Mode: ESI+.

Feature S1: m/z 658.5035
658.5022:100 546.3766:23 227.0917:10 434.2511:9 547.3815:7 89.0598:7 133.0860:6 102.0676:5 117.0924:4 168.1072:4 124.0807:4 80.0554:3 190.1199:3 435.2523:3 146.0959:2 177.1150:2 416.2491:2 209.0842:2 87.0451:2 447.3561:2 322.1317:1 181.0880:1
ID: Fragments with one fitting formula: 146.0959 C10H12N+, 133.0860 C6H13O3+, 89.0598 C4H9O2+. Often a marker: 133.0860 (polyethylene glycol unit), 89.0598 (polyethylene glycol unit); isomers are possible. Observed at 6.8 min.

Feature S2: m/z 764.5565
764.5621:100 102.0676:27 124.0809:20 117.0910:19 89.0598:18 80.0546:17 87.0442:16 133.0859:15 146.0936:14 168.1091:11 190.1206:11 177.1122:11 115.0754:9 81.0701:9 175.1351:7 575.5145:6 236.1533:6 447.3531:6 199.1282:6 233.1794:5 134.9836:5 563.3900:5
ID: Fragments with one fitting formula: 89.0598 C4H9O2+, 87.0442 C4H7O2+, 81.0701 C6H9+. Often a marker: 89.0598 (polyethylene glycol unit); isomers are possible. Observed at 7.0 min.

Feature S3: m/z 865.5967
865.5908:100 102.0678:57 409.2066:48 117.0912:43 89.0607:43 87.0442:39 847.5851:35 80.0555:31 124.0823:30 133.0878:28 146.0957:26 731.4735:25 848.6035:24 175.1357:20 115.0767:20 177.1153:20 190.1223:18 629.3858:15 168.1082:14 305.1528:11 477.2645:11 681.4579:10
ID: Neutral losses: H2O to 847.5851. Fragments with one fitting formula: 146.0957 C10H12N+, 117.0912 C6H13O2+, 87.0442 C4H7O2+. Observed at 6.9 min.

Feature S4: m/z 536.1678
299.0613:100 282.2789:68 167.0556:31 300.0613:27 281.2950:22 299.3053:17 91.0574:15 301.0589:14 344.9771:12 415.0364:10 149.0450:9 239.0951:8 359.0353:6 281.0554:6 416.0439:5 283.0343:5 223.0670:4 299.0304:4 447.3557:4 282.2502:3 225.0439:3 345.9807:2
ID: Likely siloxane background ion. Observed at 6.9 min.

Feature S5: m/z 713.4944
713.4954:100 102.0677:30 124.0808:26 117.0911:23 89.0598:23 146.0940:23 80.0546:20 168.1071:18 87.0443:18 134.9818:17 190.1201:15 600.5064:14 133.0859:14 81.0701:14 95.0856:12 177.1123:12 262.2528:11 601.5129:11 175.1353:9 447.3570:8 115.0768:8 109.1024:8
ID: Fragments with one fitting formula: 117.0911 C6H13O2+, 95.0856 C7H11+, 89.0598 C4H9O2+, 87.0443 C4H7O2+, 81.0701 C6H9+. Often a marker: 89.0598 (polyethylene glycol unit); isomers are possible. Observed at 6.8 min.

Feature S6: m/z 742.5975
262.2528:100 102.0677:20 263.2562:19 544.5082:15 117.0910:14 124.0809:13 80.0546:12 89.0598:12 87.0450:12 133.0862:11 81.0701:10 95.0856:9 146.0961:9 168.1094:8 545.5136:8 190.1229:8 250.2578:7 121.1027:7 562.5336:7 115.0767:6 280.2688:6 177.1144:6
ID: Fragments with one fitting formula: 146.0961 C10H12N+, 133.0862 C6H13O3+, 95.0856 C7H11+, 89.0598 C4H9O2+, 81.0701 C6H9+. Observed at 7.0 min.

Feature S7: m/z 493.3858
493.3864:100[C28H54NaO5+ (precursor)] 381.2610:33[C20H38NaO5+] 382.2728:9 269.1404:7 138.1757:1 134.0215:1
ID: Ion C28H54NaO5+, likely [M+Na]+ of C28H54O5; structure open. Observed at 6.8 min.
Candidates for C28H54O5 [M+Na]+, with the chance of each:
- 2-ethylhexyl 6-[6-(2-ethylhexoxy)-6-oxohexoxy]hexanoate, CCCCC(CC)COC(=O)CCCCCOCCCCCC(=O)OCC(CC)CCCC: 21%
- CCCCC(CC)COC(=O)CC(OCC(CC)CCCC)C(=O)OCC(CC)CCCC (in silico): 3%
- something else: 76%

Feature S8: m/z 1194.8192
219.1745:100[C15H23O+ (*Cc1cc(C(C)(C)C)c(O)c(C(C)(C)C)c1)] 563.2277:48 163.1118:41[C11H15O+] 619.2901:23 107.0492:22[C7H7O+ hydroxybenzyl] 675.3527:20[C40H51O9+] 731.4150:18[C44H59O9+] 564.2310:17 729.2905:15[C41H45O12+] 220.1778:14 149.0598:12[C9H9O2+] 205.1224:12[C13H17O2+] 83.0493:10[C5H7O+] 415.1751:9[C23H27O7+] 620.2935:9 676.3563:9 732.4184:9 730.2939:7 785.3530:5[C45H53O12+] 203.1431:4[C14H19O+] 164.1151:4 787.4794:4[C48H67O9+]
ID: [M+NH4]+ of C73H108O12, probably Antioxidant 1010, CC(C)(C)c1cc(CCC(=O)OCC(COC(=O)CCc2cc(C(C)(C)C)c(O)c(C(C)(C)C)c2)(COC(=O)CCc2cc(C(C)(C)C)c(O)c(C(C)(C)C)c2)COC(=O)CCc2cc(C(C)(C)C)c(O)c(C(C)(C)C)c2)cc(C(C)(C)C)c1O. Observed at 6.8 min.
Candidates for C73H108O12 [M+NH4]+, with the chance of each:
- Antioxidant 1010, CC(C)(C)c1cc(CCC(=O)OCC(COC(=O)CCc2cc(C(C)(C)C)c(O)c(C(C)(C)C)c2)(COC(=O)CCc2cc(C(C)(C)C)c(O)c(C(C)(C)C)c2)COC(=O)CCc2cc(C(C)(C)C)c(O)c(C(C)(C)C)c2)cc(C(C)(C)C)c1O: 84%
- something else: 16%

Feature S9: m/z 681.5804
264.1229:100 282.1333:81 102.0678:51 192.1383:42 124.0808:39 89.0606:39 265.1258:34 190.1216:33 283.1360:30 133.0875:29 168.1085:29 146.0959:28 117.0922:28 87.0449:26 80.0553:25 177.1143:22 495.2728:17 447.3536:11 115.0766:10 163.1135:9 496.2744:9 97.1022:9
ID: Fragments with one fitting formula: 146.0959 C10H12N+, 89.0606 C4H9O2+, 87.0449 C4H7O2+. Often a marker: 89.0606 (polyethylene glycol unit); isomers are possible. Observed at 6.8 min.

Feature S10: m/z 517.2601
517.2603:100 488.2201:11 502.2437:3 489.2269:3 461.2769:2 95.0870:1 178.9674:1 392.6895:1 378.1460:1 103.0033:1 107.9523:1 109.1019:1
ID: Neutral losses: C2H4 to 489.2269. Fragments with one fitting formula: 109.1019 C8H13+, 103.0033 C3H3O4+. Observed at 6.9 min.

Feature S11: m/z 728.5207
599.5043:100[C39H67O4+] 600.5076:53 81.0701:51[C6H9+] 95.0857:49[C7H11+] 601.5181:33[C39H69O4+] 109.1014:25[C8H13+] 102.0678:23 146.0939:20 124.0806:20 117.0911:20[C6H13O2+] 168.1071:17 93.0701:17[C7H9+] 133.0861:16 89.0599:16 169.0262:15[C4H10O5P+] 123.1170:14[C9H15+] 87.0442:13[C4H7O2+] 575.5051:13[C37H67O4+] 80.0546:13 79.0546:12[C6H7+] 263.2365:11[C18H31O+] 190.1205:11
ID: Tentative composition C40H75NO8P+. Observed at 6.9 min.

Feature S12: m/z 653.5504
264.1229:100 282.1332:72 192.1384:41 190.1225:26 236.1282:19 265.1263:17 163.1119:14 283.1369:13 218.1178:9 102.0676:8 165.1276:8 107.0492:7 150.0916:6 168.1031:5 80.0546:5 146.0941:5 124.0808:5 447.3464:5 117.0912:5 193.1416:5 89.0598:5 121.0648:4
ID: Fragments with one fitting formula: 165.1276 C11H17O+, 150.0916 C9H12NO+. Observed at 6.8 min.

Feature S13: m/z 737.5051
134.9818:100[CH5NaO4P+] 117.0912:62[C6H13O2+] 625.5162:55 124.0809:55 102.0677:50 89.0599:45 236.1499:45 146.0941:44 168.1070:40 737.4968:40 575.4296:38 626.5235:37[C39H71NaO4+•] 190.1209:34 80.0547:32 175.1331:31[C9H19O3+] 306.1325:30 87.0444:29[C4H7O2+] 133.0861:29 177.1147:23 95.0865:22[C7H11+] 81.0708:21[C6H9+] 447.3553:18
ID: Tentative composition C40H75NaO8P+. This ion alone may not settle the call. Observed at 6.8 min.

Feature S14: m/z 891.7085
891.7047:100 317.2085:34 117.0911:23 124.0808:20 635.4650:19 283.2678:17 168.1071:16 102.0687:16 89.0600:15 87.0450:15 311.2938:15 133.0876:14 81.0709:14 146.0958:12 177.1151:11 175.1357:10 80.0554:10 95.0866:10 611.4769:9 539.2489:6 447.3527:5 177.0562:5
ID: Tentative composition C57H95O7+. This ion alone may not settle the call. Observed at 6.9 min.

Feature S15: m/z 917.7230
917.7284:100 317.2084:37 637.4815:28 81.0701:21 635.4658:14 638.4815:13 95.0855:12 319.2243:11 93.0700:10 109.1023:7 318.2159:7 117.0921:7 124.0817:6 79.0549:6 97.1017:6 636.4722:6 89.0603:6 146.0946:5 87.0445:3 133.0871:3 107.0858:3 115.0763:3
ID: Fragments with one fitting formula: 115.0763 C6H11O2+, 107.0858 C8H11+, 97.1017 C7H13+, 95.0855 C7H11+, 93.0700 C7H9+, 89.0603 C4H9O2+, 87.0445 C4H7O2+, 81.0701 C6H9+, 79.0549 C6H7+. Observed at 7.0 min.

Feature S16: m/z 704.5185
575.5037:100[C37H67O4+] 577.5187:52[C37H69O4+] 576.5070:44 95.0856:41[C7H11+] 81.0701:39[C6H9+] 109.1012:19[C8H13+] 89.0598:16 169.0262:14[C4H10O5P+] 85.1014:14[C6H13+] 133.0859:13 83.0857:13[C6H11+] 117.0911:12[C6H13O2+] 102.0675:12 123.1168:11[C9H15+] 124.0809:11 168.1071:9 93.0698:9[C7H9+] 177.1122:9 97.1013:9[C7H13+] 447.3463:8 146.0939:8 87.0445:7[C4H7O2+]
ID: Ion C38H75NO8P+, likely [M+NH4]+ of C38H71O8P; structure open. Class: Glycerophospholipids. Observed at 6.8 min.
Candidates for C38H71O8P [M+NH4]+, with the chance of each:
- CCCCCC=CCC=CCCCCCCCC(=O)OC(COC(=O)CCCCCCCCCCCCCCC)COP(=O)(O)OC: 30%
- CCCCCC=CCC=CCCCCCCCC(=O)OCC(COP(=O)(O)OC)OC(=O)CCCCCCCCCCCCCCC (in silico): 4%
- something else: 66%

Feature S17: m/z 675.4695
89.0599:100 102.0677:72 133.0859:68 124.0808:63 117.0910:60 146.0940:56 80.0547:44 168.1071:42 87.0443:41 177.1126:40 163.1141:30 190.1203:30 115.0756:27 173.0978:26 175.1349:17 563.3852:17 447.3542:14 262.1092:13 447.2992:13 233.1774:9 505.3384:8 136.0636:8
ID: Fragments with one fitting formula: 115.0756 C6H11O2+, 89.0599 C4H9O2+, 87.0443 C4H7O2+. Often a marker: 89.0599 (polyethylene glycol unit); isomers are possible. Observed at 6.9 min.

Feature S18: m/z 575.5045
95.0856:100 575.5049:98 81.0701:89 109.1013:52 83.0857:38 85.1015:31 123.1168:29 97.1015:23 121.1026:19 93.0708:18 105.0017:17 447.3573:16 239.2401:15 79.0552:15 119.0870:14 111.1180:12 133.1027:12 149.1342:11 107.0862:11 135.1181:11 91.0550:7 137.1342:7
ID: Candidate ion formulas, none certain: C37H67O4+ 0.71. Top candidate: [M+H]+ of C37H66O4. If C37H67O4+: fragments: 123.1168 C9H15+, 109.1013 C8H13+, 107.0862 C8H11+, 97.1015 C7H13+, 95.0856 C7H11+, 93.0708 C7H9+, 91.0550 C7H7+, 85.1015 C6H13+, 83.0857 C6H11+, 81.0701 C6H9+, 79.0552 C6H7+. Observed at 6.8 min.

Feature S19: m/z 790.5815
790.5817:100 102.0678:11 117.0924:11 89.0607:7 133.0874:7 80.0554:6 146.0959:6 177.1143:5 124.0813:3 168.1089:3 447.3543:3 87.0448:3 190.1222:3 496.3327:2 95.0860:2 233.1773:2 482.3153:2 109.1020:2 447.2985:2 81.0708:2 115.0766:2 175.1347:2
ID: Fragments with one fitting formula: 146.0959 C10H12N+, 109.1020 C8H13+, 95.0860 C7H11+, 87.0448 C4H7O2+, 81.0708 C6H9+. Observed at 6.8 min.

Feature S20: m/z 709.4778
134.9819:100[CH5NaO4P+] 597.4857:39 599.5007:25[C37H68NaO4+] 102.0676:24 124.0808:21 598.4891:20 95.0856:18[C7H11+] 117.0912:16[C6H13O2+] 146.0940:16 81.0701:16[C6H9+] 89.0599:15 168.1071:14 133.0862:13 80.0546:13 709.4739:11[C38H71NaO8P+ (precursor)] 190.1201:11 87.0442:11[C4H7O2+] 575.5045:10 109.1013:8[C8H13+] 177.1124:8 83.0858:7[C6H11+] 123.1169:6[C9H15+]
ID: Tentatively CCCCCC=CCC=CCCCCCCCCCC(=O)OC(COC(=O)CCCCCCCCCCCCC)COP(=O)(O)OC or a related isomer (C38H71O8P, [M+Na]+). Class: Glycerophospholipids. Observed at 7.0 min.
Candidates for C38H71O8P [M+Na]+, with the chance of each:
- CCCCCC=CCC=CCCCCCCCC(=O)OC(COC(=O)CCCCCCCCCCCCCCC)COP(=O)(O)OC: 21%
- CCCC=CCC=CCCCCCCCC(=O)OC(COC(=O)CCCCCCCCCCCCCCCCC)COP(=O)(O)OC: 4%
- CCCCCC=CCC=CCCCCCCCCCC(=O)OC(COC(=O)CCCCCCCCCCCCC)COP(=O)(O)OC: 3%
- CCCCCCC=CCC=CCCCCCCCC(=O)OC(COC(=O)CCCCCCCCCCCCCC)COP(=O)(O)OC: 3%
- something else: 69%

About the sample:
Sample origin: Zea mays
Mass spectrometer: Q-Exactive
Preparation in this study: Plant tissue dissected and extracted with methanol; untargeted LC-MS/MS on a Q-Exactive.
Treatment: untreated control
Extract: methanol
Material: corn plant tissue
Dataset: Corn-Bacillus Interaction V
Repository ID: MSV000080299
